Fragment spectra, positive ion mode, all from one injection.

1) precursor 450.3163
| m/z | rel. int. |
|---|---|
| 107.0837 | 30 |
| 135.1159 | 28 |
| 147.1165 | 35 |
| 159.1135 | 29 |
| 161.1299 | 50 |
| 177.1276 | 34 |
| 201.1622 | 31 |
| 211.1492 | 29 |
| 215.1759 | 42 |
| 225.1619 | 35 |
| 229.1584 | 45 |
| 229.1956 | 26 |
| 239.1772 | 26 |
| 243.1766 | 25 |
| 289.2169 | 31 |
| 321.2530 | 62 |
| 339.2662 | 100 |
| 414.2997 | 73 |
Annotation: [M+H]+ of C26H43NO5; probably glycodeoxycholic acid, CC(CCC(=O)NCC(=O)O)C1CCC2C3CCC4CC(O)CCC4(C)C3CC(O)C12C or a near isomer. Elutes at 3.9 min.
Peak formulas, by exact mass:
  414.2997: C26H40NO3+ (2 H2O lost)
  339.2662: C24H35O+ (C2H9NO4 lost)
  289.2169: C19H29O2+ (C7H15NO3 lost)
  243.1766: C17H23O+
  239.1772: C18H23+
  229.1956: C17H25+
  229.1584: C16H21O+
  225.1619: C17H21+
  211.1492: C16H19+
  201.1622: C15H21+
  177.1276: C12H17O+
  147.1165: C11H15+
  135.1159: C10H15+
  107.0837: C8H11+
Chance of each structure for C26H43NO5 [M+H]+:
  glycodeoxycholic acid, CC(CCC(=O)NCC(=O)O)C1CCC2C3CCC4CC(O)CCC4(C)C3CC(O)C12C: 0.28
  not listed: 0.72

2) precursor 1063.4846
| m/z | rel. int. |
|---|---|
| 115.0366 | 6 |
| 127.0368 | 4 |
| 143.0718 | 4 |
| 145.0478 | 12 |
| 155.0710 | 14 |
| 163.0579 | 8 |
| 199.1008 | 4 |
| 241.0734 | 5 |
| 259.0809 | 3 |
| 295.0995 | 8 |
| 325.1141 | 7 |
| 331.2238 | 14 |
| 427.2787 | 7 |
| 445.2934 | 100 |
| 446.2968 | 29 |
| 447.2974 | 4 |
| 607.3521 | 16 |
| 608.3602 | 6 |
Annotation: Ion C50H79O24+, likely [M+H]+ of C50H78O24; structure open. Class: Steroids and steroid derivatives. Elutes at 3.3 min.
Peak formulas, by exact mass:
  331.2238: C21H31O3+
  325.1141: C12H21O10+
  241.0734: C11H13O6+
  155.0710: C8H11O3+
  145.0478: C6H9O4+
Chance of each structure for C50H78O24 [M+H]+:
  CC1CCC2(OC1)OC1CC3C4CCC5CC(OC6OC(CO)C(OC7OC(CO)C(O)C(OC8OCC(O)C(O)C8O)C7OC7OC(CO)C(O)C(O)C7O)C(O)C6O)C(O)CC5(C)C4=CC(=O)C3(C)C1C2C: 0.30
  not listed: 0.70

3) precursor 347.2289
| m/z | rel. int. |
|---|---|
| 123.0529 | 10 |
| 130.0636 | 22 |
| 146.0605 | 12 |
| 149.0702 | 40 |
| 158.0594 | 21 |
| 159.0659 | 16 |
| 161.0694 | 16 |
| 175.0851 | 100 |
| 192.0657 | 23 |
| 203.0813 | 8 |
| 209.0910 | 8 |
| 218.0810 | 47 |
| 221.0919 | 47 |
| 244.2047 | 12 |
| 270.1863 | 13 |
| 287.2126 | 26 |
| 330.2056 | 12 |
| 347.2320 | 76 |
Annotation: Ion C20H31N2O3+, likely [M+H]+ of C20H30N2O3; structure open. Elutes at 3.7 min.
Peak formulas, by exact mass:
  347.2320: precursor
  330.2056: C20H28NO3+ (NH3 lost)
  287.2126: C18H27N2O+ (C2H4O2 lost)
  270.1863: C18H24NO+ (C2H7NO2 lost)
  244.2047: C17H26N+ (C3H5NO3 lost)
  221.0919: C11H13N2O3+ (C9H18 lost)
  218.0810: C12H12NO3+ (C8H19N lost)
  209.0910: C10H13N2O3+ (C10H18 lost)
  203.0813: C11H11N2O2+ (C9H20O lost)
  192.0657: C10H10NO3+ (C10H21N lost)
  175.0851: C10H11N2O+ (C10H20O2 lost)
  161.0694: C9H9N2O+ (C11H22O2 lost)
  158.0594: C10H8NO+ (C10H23NO2 lost)
  149.0702: C8H9N2O+ (C12H22O2 lost)
  146.0605: C9H8NO+
  130.0636: C9H8N+

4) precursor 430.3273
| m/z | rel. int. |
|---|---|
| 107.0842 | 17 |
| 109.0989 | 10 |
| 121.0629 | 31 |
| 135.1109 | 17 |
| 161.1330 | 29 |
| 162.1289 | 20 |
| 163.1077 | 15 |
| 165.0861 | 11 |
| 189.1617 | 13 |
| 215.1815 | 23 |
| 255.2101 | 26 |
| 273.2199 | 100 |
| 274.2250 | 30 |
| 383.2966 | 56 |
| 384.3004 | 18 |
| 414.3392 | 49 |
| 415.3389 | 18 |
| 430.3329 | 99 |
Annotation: Tentative composition C27H44NO3+. A better scan would help confirm this. Elutes at 3.1 min.
Peak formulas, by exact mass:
  430.3329: precursor
  383.2966: C26H39O2+ (CH5NO lost)
  273.2199: C19H29O+ (C8H15NO2 lost)
  255.2101: C19H27+ (C8H17NO3 lost)
  215.1815: C16H23+
  189.1617: C14H21+
  162.1289: C11H16N+
  161.1330: C12H17+
  121.0629: C8H9O+
  107.0842: C8H11+

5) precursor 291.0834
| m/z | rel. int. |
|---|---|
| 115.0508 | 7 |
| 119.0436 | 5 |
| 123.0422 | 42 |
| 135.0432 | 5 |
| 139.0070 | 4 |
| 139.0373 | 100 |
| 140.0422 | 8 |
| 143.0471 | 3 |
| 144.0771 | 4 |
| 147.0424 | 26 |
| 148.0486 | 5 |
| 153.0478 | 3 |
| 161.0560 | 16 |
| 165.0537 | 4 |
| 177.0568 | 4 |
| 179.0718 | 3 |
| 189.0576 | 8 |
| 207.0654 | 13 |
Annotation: [M+H]+ of C15H14O6, probably epicatechin, Oc1cc(O)c2c(c1)OC(c1ccc(O)c(O)c1)C(O)C2. Elutes at 0.7 min.
Peak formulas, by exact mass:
  207.0654: C11H11O4+ (C4H4O2 lost)
  147.0424: C9H7O2+ (C6H8O4 lost)
  139.0373: C7H7O3+ (C8H8O3 lost)
  135.0432: C8H7O2+ (C7H8O4 lost)
  123.0422: C7H7O2+ (C8H8O4 lost)
Chance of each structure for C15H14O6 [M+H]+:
  epicatechin, Oc1cc(O)c2c(c1)OC(c1ccc(O)c(O)c1)C(O)C2: 0.81
  not listed: 0.19

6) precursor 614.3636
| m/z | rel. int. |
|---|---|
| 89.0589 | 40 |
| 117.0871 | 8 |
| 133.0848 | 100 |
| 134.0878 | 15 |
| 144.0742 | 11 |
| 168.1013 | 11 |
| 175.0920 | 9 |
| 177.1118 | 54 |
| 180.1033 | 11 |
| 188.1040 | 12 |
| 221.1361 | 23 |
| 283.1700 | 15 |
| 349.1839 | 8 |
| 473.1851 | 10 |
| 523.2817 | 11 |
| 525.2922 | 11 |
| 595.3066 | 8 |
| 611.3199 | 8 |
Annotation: Tentative composition C33H53NNaO8+. Another ion of the same compound would help confirm this. Elutes at 2.8 min.
Peak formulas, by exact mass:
  188.1040: C10H15NNaO+
  180.1033: C10H14NO2+

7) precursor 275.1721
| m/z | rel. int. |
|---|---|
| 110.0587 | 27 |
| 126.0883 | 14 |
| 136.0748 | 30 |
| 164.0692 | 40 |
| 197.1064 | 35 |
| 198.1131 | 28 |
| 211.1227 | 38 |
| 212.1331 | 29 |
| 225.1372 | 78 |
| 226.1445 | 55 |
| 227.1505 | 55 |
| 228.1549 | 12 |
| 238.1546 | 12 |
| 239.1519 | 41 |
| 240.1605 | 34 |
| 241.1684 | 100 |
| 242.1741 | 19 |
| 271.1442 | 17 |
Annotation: Reads as calcium adduct ion (CaC13H28N2Na+). Elutes at 3.0 min.

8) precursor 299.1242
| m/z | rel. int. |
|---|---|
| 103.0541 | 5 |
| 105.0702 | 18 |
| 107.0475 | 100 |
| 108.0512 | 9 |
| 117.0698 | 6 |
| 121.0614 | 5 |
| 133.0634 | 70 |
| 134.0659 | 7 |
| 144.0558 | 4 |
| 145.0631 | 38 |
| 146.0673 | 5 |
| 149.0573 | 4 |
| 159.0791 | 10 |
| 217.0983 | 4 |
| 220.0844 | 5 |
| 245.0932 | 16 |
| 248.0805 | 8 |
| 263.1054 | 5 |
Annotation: [M+H]+ of C18H18O4; probably Enterolactone, O=C1OCC(Cc2cccc(O)c2)C1Cc1cccc(O)c1 or a near isomer. Elutes at 3.0 min.
Peak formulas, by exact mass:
  263.1054: C18H15O2+ (2 H2O lost)
  245.0932: C18H13O+ (3 H2O lost)
  159.0791: C11H11O+ (C7H8O3 lost)
  145.0631: C10H9O+ (C8H10O3 lost)
  133.0634: C9H9O+ (C9H10O3 lost)
  117.0698: C9H9+ (C9H10O4 lost)
  107.0475: C7H7O+ (C11H12O3 lost)
  105.0702: C8H9+ (C10H10O4 lost)
  103.0541: C8H7+ (C10H12O4 lost)
Chance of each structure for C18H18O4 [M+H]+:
  Enterolactone, O=C1OCC(Cc2cccc(O)c2)C1Cc1cccc(O)c1: 0.43
  not listed: 0.57

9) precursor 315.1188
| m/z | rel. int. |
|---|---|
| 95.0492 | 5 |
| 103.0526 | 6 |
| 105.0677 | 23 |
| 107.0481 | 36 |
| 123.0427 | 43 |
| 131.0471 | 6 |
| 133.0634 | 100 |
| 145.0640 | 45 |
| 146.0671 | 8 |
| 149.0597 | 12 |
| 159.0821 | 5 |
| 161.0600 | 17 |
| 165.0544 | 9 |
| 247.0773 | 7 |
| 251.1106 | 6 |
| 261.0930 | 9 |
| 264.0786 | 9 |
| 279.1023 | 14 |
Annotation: Tentatively 6-Hydroxyenterolactone, O=C1OCC(Cc2cccc(O)c2)C1Cc1cc(O)ccc1O or a related isomer (C18H18O5, [M+H]+). Class: Furanoid lignans. Elutes at 2.2 min.
Peak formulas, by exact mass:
  279.1023: C18H15O3+ (2 H2O lost)
  261.0930: C18H13O2+ (3 H2O lost)
  247.0773: C17H11O2+ (CH8O3 lost)
  165.0544: C9H9O3+ (C9H10O2 lost)
  161.0600: C10H9O2+ (C8H10O3 lost)
  159.0821: C11H11O+ (C7H8O4 lost)
  149.0597: C9H9O2+ (C9H10O3 lost)
  145.0640: C10H9O+ (C8H10O4 lost)
  133.0634: C9H9O+ (C9H10O4 lost)
  123.0427: C7H7O2+ (C11H12O3 lost)
  107.0481: C7H7O+
  103.0526: C8H7+
  95.0492: C6H7O+
Chance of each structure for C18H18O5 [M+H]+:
  5-Hydroxyenterolactone, O=C1OCC(Cc2cccc(O)c2)C1Cc1cc(O)cc(O)c1: 0.26
  4'-Hydroxyenterolactone, O=C1OCC(Cc2ccc(O)c(O)c2)C1Cc1cccc(O)c1: 0.10
  4-Hydroxyenterolactone, O=C1OCC(Cc2cccc(O)c2)C1Cc1ccc(O)c(O)c1: 0.08
  6'-Hydroxyenterolactone, O=C1OCC(Cc2cc(O)ccc2O)C1Cc1cccc(O)c1: 0.04
  6-Hydroxyenterolactone, O=C1OCC(Cc2cccc(O)c2)C1Cc1cc(O)ccc1O: 0.04
  not listed: 0.48

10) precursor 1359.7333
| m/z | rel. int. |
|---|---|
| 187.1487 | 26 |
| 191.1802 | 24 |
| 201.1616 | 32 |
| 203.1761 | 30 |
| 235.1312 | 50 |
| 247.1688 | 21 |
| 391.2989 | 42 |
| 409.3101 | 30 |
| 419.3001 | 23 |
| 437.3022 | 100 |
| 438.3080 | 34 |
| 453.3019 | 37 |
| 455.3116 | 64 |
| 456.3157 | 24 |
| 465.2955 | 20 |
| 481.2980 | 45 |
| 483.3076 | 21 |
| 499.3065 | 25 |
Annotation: [M+H]+ of C72H110O24; probably Coreanoside F1, CC1CCC2(C(=O)OC3OC(CO)C(O)C(O)C3O)CCC3(C)C(=CCC4C5(C)CC(O)C(O)C(C)(C(=O)OC6C(O)CC7(C)C(CCC8(C)C7CC=C7C9C(C(=O)OC%10OC(CO)C(O)C(O)C%10O)(CCC(C)C9(C)O)CCC78C)C6(CO)C(=O)O)C5CCC43C)C2C1(C)O or a near isomer. Elutes at 3.0 min.
Peak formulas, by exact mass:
  465.2955: C30H41O4+
  455.3116: C29H43O4+
  437.3022: C29H41O3+
  419.3001: C22H43O7+
  409.3101: C28H41O2+
  391.2989: C28H39O+
  247.1688: C16H23O2+
  235.1312: C14H19O3+
  201.1616: C15H21+
  191.1802: C14H23+
  187.1487: C14H19+
Chance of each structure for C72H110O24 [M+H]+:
  Coreanoside F1, CC1CCC2(C(=O)OC3OC(CO)C(O)C(O)C3O)CCC3(C)C(=CCC4C5(C)CC(O)C(O)C(C)(C(=O)OC6C(O)CC7(C)C(CCC8(C)C7CC=C7C9C(C(=O)OC%10OC(CO)C(O)C(O)C%10O)(CCC(C)C9(C)O)CCC78C)C6(CO)C(=O)O)C5CCC43C)C2C1(C)O: 0.27
  CC1(C)CCC2(C(=O)OC3OC(CO)C(O)C(O)C3O)CCC3(C)C(=CCC4C5(C)CC(O)C(O)C(C)(C(=O)OC6C(O)CC7(C)C(CCC8(C)C7CC=C7C9C(O)C(C)(C)CCC9(C(=O)OC9OC(CO)C(O)C(O)C9O)CCC78C)C6(CO)C(=O)O)C5CCC43C)C2C1O: 0.07
  not listed: 0.66

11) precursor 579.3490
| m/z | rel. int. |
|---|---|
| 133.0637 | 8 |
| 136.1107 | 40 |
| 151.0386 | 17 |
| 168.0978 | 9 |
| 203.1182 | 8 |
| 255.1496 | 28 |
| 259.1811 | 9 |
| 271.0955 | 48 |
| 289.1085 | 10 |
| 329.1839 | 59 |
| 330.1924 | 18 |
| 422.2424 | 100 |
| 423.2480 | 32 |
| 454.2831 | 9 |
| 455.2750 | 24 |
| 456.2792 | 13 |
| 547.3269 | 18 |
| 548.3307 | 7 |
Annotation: Tentative composition C33H47N4O5+. Elutes at 3.2 min.
Peak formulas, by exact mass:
  547.3269: C32H43N4O4+ (CH4O lost)
  456.2792: C27H38NO5+ (C6H9N3 lost)
  455.2750: C28H39O5+ (C5H8N4 lost)
  454.2831: C30H36N3O+ (C3H11NO4 lost)
  422.2424: C25H32N3O3+ (C8H15NO2 lost)
  259.1811: C16H23N2O+
  255.1496: C16H19N2O+
  203.1182: C12H15N2O+
  168.0978: C4H14N3O4+
  151.0386: C8H7O3+
  136.1107: C9H14N+
  133.0637: C9H9O+

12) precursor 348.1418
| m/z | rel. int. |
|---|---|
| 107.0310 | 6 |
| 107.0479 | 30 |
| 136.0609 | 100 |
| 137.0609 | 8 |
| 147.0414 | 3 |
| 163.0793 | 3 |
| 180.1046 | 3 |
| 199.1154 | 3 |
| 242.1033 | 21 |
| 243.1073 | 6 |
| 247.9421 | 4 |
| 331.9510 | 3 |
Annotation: Ion C19H18N5O2+, likely [M+H]+ of C19H17N5O2; structure open. Elutes at 1.8 min.
Peak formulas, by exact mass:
  242.1033: C12H12N5O+ (C7H6O lost)
  137.0609: C8H9O2+
  136.0609: C5H6N5+

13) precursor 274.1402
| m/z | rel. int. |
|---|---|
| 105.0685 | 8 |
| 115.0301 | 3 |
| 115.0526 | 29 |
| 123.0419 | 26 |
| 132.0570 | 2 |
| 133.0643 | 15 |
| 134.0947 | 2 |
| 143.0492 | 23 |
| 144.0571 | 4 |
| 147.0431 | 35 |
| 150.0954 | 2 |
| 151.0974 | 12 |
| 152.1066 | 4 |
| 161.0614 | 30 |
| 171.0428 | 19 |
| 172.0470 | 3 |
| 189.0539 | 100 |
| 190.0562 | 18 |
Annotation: Tentatively O=C(C=CC=Cc1ccc(O)c(O)c1)N1CCCCC1 or a related isomer (C16H19NO3, [M+H]+). Elutes at 2.8 min.
Peak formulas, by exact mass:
  189.0539: C11H9O3+ (C5H11N lost)
  171.0428: C11H7O2+ (C5H13NO lost)
  161.0614: C10H9O2+ (C6H11NO lost)
  147.0431: C9H7O2+ (C7H13NO lost)
  143.0492: C10H7O+ (C6H13NO2 lost)
  133.0643: C9H9O+ (C7H11NO2 lost)
  115.0526: C9H7+ (C7H13NO3 lost)
  105.0685: C8H9+ (C8H11NO3 lost)
Chance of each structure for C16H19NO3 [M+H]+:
  O=C(C=CC=Cc1ccc(O)c(O)c1)N1CCCCC1: 0.43
  O=C(C=CC=Cc1cccc(O)c1O)N1CCCCC1 (in silico): 0.03
  not listed: 0.54

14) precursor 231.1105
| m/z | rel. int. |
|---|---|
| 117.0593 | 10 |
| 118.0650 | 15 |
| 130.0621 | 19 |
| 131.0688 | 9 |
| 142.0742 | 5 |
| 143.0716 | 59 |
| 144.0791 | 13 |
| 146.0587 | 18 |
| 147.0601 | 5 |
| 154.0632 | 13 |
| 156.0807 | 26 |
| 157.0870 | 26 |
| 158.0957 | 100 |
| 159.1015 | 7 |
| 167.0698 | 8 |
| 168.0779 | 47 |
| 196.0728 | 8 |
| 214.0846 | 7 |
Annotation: [M+H]+ of C13H14N2O2, probably Tetrahydroharman-3-carboxylic acid, CC1NC(C(=O)O)Cc2c1[nH]c1ccccc21. Class: Harmala alkaloids. Elutes at 0.7 min.
Peak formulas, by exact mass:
  214.0846: C13H12NO2+ (NH3 lost)
  158.0957: C11H12N+ (C2H3NO2 lost)
  156.0807: C11H10N+ (C2H5NO2 lost)
  154.0632: C11H8N+ (C2H7NO2 lost)
  146.0587: C9H8NO+ (C4H7NO lost)
  144.0791: C10H10N+ (C3H5NO2 lost)
  118.0650: C8H8N+ (C5H7NO2 lost)
Chance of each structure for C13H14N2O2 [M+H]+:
  Tetrahydroharman-3-carboxylic acid, CC1NC(C(=O)O)Cc2c1[nH]c1ccccc21: 0.72
  CC1c2c([nH]c3ccccc23)CNC1C(=O)O: 0.04
  not listed: 0.24

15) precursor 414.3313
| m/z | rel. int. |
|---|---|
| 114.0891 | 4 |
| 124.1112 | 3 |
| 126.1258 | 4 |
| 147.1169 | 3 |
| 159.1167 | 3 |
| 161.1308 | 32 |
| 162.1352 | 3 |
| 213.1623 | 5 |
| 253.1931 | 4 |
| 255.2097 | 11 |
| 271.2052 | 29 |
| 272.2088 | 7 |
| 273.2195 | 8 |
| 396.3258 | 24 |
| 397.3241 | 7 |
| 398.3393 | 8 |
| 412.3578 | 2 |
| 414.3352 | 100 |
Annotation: [M+H]+ of C27H43NO2; probably Solasodine, CC1CCC2(NC1)OC1CC3C4CC=C5CC(O)CCC5(C)C4CCC3(C)C1C2C or a near isomer. Class: Steroids and steroid derivatives. Elutes at 3.7 min.
Peak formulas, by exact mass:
  414.3352: precursor
  396.3258: C27H42NO+ (H2O lost)
  273.2195: C19H29O+ (C8H15NO lost)
  271.2052: C19H27O+ (C8H17NO lost)
  255.2097: C19H27+ (C8H17NO2 lost)
  253.1931: C19H25+ (C8H19NO2 lost)
  213.1623: C16H21+
  161.1308: C12H17+
  159.1167: C12H15+
  147.1169: C11H15+
  126.1258: C8H16N+
  124.1112: C8H14N+
Chance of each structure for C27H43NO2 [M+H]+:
  Solasodine, CC1CCC2(NC1)OC1CC3C4CC=C5CC(O)CCC5(C)C4CCC3(C)C1C2C: 0.29
  CC1CCC2(NC1)OC1CC3C4CCC5CCC=C(O)C5(C)C4CCC3(C)C1C2C: 0.06
  not listed: 0.65

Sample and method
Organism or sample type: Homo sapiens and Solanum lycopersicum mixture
Instrument: maXis
Sample: material: mixture of human serum (NIST SRM 1950), human fecal extracts and tomato seedling extract; extract: 70/30 methanol/water, SPE Oasis HLB; serum percent: 0
Title: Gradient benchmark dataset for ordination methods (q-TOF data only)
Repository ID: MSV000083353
